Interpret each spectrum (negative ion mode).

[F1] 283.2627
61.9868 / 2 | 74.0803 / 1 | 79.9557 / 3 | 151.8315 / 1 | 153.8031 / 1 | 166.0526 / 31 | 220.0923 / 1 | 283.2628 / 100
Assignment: Best ion formula, uncertain: C18H35O2-. It comes off at 4.8 min. Collision energy 35.

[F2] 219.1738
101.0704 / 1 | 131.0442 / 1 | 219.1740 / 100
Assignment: Best ion formula, uncertain: C15H23O-. This scan alone may not settle the call. It comes off at 4.9 min. Collision energy 35.

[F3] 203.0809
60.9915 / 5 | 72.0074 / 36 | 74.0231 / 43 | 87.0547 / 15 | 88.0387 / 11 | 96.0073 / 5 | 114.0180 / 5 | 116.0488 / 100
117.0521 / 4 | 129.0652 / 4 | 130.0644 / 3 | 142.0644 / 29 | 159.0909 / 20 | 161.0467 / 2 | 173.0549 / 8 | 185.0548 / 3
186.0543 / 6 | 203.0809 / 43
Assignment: Best ion formula, uncertain: C11H11N2O2-. The call may need more than this one scan. Much of the strong signal is not assigned to this ion. It comes off at 4.9 min. Collision energy 35.

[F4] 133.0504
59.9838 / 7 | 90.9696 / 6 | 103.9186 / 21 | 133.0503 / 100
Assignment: Best ion formula, uncertain: C5H9O4-. It comes off at 5.0 min. Collision energy 35.

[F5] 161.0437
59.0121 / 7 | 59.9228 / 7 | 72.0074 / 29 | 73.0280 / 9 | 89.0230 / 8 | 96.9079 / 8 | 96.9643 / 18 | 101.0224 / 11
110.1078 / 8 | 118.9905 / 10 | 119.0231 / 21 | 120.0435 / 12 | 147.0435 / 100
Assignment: Best ion formula, uncertain: C6H9O5-. This scan alone may not settle the call. Much of the strong signal is not assigned to this ion. It comes off at 5.0 min. Collision energy 35.

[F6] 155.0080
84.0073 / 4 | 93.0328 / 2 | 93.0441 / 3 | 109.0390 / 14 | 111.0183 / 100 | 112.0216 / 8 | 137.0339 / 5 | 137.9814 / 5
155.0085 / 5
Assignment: Best ion formula, uncertain: C5H3N2O4-. The call may need more than this one scan. It comes off at 5.0 min. Collision energy 35.

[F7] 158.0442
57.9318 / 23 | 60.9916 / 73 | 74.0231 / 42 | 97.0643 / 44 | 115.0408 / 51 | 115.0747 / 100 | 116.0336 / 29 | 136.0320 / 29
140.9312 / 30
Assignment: Formula: undetermined. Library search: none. The spectrum may be mixed. It comes off at 5.2 min. Collision energy 35.

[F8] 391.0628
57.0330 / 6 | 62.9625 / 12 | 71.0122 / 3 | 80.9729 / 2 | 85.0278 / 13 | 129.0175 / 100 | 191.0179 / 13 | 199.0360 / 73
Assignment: Candidate ion formulas, none certain: C12H16N4O9P- (score 0.09, explains 89%). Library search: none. It comes off at 5.2 min. Collision energy 35.

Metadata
Organism: Mus musculus
Instrument: Thermo Q Exactive Orbitrap
Treatment: 13C-glucose infusion of dam for 3 hours
Health: normal pregnancy (euglycemic)
Genotype: wild type dam
Time: embryonic day 10
Material: fetal brain
Project: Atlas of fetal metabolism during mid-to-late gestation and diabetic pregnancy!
